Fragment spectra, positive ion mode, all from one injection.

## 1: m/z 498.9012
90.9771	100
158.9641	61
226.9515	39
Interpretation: Probably not a sample metabolite as such: salt cluster ion, C7H3O10F6Na6+. Confidence 0.96. Retention 763 s.

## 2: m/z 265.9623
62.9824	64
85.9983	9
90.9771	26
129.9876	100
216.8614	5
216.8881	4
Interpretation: Likely inorganic or metal-containing ion. Confidence 0.80. Retention 764 s.

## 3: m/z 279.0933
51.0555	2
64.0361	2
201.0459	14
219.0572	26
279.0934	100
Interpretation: Ion formula probably C18H16OP+. A better scan would help confirm this. Retention 773 s.

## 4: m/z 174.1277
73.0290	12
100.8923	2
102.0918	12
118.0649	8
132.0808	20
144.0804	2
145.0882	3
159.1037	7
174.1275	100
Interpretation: Ion formula probably C12H16N+. The call may need more than this one scan. Confidence 0.80. Retention 764 s.
Candidates for C12H15N [M+H]+, with the chance of each: 2,2,4-Trimethyl-1,2-dihydroquinoline, CC1=CC(C)(C)Nc2ccccc21 (0.55); not listed (0.45)
Annotated peaks: 118.0649 C8H8N+ (C4H8 lost); 132.0808 C9H10N+ (C3H6 lost); 144.0804 C10H10N+ (C2H6 lost); 145.0882 C10H11N+•; 174.1275 precursor

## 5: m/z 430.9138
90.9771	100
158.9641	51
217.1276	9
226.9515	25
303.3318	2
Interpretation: Probably not a sample metabolite as such: salt cluster ion, C6H6O12Na7+. Confidence 0.84. Retention 760 s.

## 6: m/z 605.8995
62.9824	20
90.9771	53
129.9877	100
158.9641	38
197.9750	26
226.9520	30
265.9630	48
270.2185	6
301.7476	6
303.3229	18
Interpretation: Likely inorganic or metal-containing ion. Confidence 0.80. Retention 769 s.

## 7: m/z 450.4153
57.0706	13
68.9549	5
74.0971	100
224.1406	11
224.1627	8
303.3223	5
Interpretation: No annotation. Retention 770 s.

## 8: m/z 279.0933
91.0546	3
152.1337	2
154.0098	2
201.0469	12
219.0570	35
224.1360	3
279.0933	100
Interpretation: Ion formula probably C18H16OP+. Retention 761 s.

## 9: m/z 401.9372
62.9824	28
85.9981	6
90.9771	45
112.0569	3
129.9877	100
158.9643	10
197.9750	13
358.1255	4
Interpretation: Likely inorganic or metal-containing ion. Confidence 0.80. Retention 763 s.

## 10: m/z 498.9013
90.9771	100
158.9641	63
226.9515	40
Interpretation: Probably not a sample metabolite as such: salt cluster ion, C7H3O10F6Na6+. Confidence 0.96. Retention 768 s.

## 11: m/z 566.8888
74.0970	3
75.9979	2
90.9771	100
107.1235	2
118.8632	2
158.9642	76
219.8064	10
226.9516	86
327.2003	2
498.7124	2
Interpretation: Likely inorganic or metal-containing ion. Confidence 0.80. Retention 766 s.

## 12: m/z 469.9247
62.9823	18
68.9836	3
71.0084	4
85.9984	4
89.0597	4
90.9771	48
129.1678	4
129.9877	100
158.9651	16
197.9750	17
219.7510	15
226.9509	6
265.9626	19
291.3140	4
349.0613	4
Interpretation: Likely inorganic or metal-containing ion. Confidence 0.80. Retention 767 s.

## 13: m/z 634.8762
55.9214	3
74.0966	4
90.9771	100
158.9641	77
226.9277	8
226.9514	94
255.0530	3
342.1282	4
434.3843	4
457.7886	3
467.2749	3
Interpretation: Likely inorganic or metal-containing ion. Confidence 0.80. Retention 764 s.

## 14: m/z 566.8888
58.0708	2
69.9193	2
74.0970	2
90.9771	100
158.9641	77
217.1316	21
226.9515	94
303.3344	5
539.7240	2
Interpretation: Likely inorganic or metal-containing ion. Confidence 0.80. Retention 772 s.

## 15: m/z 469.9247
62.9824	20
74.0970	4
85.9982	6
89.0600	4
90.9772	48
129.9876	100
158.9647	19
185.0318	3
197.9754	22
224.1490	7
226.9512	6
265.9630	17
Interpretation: Likely inorganic or metal-containing ion. Confidence 0.80. Retention 761 s.

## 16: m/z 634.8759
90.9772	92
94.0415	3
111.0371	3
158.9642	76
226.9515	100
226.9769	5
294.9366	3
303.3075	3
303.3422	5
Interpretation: Likely inorganic or metal-containing ion. Confidence 0.80. Retention 770 s.

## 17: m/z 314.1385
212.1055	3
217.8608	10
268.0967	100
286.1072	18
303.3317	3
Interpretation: [M+H]+ of C18H19NO4, probably Coumarin 314, CCOC(=O)c1cc2cc3c4c(c2oc1=O)CCCN4CCC3. Class: Coumarins and derivatives. Confidence 0.89. Retention 765 s.
Candidates for C18H19NO4 [M+H]+, with the chance of each: Coumarin 314, CCOC(=O)c1cc2cc3c4c(c2oc1=O)CCCN4CCC3 (0.89); not listed (0.11)
Annotated peaks: 268.0967 C16H14NO3+ (C2H6O lost); 286.1072 C16H16NO4+ (C2H4 lost)

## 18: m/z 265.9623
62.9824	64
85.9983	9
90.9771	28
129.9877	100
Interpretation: Likely inorganic or metal-containing ion. Confidence 0.80. Retention 769 s.

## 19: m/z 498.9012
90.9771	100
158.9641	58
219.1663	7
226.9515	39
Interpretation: Probably not a sample metabolite as such: salt cluster ion, C7H3O10F6Na6+. Confidence 0.96. Retention 773 s.

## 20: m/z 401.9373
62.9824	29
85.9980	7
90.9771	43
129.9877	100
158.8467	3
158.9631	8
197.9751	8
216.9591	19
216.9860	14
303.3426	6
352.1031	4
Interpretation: Likely inorganic or metal-containing ion. Confidence 0.80. Retention 774 s.

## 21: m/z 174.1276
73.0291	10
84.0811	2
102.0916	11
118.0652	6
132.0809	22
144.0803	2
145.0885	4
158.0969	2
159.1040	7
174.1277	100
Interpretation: [M+H]+ of C12H15N, probably 2,2,4-Trimethyl-1,2-dihydroquinoline, CC1=CC(C)(C)Nc2ccccc21. Class: Quinolines and derivatives. Confidence 0.76. Retention 770 s.
Candidates for C12H15N [M+H]+, with the chance of each: 2,2,4-Trimethyl-1,2-dihydroquinoline, CC1=CC(C)(C)Nc2ccccc21 (0.76); not listed (0.24)
Annotated peaks: 84.0811 C5H10N+ (C7H6 lost); 118.0652 C8H8N+ (C4H8 lost); 132.0809 C9H10N+ (C3H6 lost); 144.0803 C10H10N+ (C2H6 lost); 145.0885 C10H11N+•; 158.0969 C11H12N+ (CH4 lost); 159.1040 C11H13N+•; 174.1277 precursor

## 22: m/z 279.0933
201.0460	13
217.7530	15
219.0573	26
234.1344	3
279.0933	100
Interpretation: Ion formula probably C18H16OP+. A better scan would help confirm this. Retention 768 s.

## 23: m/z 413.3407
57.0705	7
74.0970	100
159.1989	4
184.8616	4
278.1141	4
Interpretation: No annotation. Retention 761 s.

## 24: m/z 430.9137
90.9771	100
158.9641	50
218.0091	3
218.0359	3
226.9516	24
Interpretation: Probably not a sample metabolite as such: salt cluster ion, C6H6O12Na7+. Confidence 0.84. Retention 771 s.

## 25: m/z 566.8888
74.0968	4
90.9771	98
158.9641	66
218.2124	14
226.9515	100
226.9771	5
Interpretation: Likely inorganic or metal-containing ion. Confidence 0.80. Retention 761 s.

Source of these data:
Instrument: Q Exactive
Run type: pooled QC
Method: LC-MS/MS positive mode, Q Exactive
Project: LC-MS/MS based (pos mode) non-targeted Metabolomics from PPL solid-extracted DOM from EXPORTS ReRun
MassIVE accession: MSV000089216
